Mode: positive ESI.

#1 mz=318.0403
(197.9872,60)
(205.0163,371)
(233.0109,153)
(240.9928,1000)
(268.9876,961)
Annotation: Tentative formulas, best first: C10H14N3O5P2+ 0.14; C12H14Cl2N3O3+ 0.12. RT = 2.7 min

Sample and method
Organism or sample type: Pseudomonas
MS platform: Q Exactive
Study design: Bioactivity-guided fractionation of a crude Pseudomonas extract. The extract was separated by solid-phase extraction steps and numbered fractions, which were analysed by LC-MS/MS.
Fraction: 3
Project: Fractions Pseudomonas
MassIVE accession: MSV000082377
